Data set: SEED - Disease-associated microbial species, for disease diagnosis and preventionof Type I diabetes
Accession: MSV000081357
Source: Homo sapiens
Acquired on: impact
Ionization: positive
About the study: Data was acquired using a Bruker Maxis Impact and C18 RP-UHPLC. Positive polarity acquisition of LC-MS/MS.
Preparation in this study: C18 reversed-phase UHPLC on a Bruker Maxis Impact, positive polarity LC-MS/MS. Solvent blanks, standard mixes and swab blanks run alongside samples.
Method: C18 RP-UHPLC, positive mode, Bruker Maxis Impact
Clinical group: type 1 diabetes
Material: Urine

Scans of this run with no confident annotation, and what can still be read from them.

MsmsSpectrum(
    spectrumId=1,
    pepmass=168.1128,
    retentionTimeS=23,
    peaks={83.0609: (0.123, "C4H7N2+ (C4H7NO lost)"), 95.0602: (1.000, "C5H7N2+ (C3H7NO lost)"), 96.0658: 0.141, 100.0743: 0.187, 109.0761: (0.141, "C6H9N2+ (C2H5NO lost)"), 120.0805: 0.117, 124.0496: (0.248, "C5H6N3O+ (C3H8 lost)"), 124.0874: (0.138, "C6H10N3+ (C2H4O lost)"), 149.0458: 0.506, 166.0719: 0.186}
)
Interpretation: Best ion formula, uncertain: C8H14N3O+.

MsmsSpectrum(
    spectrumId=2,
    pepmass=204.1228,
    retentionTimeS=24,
    peaks={84.0811: (0.076, "C5H10N+"), 84.9607: 0.083, 85.0291: (1.000, "C4H5O2+"), 86.0609: (0.073, "C4H8NO+"), 98.0602: (0.093, "C5H8NO+"), 98.9864: 0.065, 130.0644: 0.485, 144.0643: (0.118, "C6H10NO3+ (C3H8O lost)"), 144.1012: (0.072, "C7H14NO2+ (C2H4O2 lost)"), 157.0767: 0.179}
)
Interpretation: Ion formula C9H18NO4+; adduct and structure open. This scan alone may not settle the call.

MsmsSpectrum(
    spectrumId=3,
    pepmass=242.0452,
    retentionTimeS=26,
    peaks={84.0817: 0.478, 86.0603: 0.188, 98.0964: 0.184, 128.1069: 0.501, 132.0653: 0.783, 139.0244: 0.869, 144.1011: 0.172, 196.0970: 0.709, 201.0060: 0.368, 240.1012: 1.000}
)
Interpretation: Ion formula C8H13NNaO4S+; adduct and structure open. Another ion of the same compound would help confirm this.
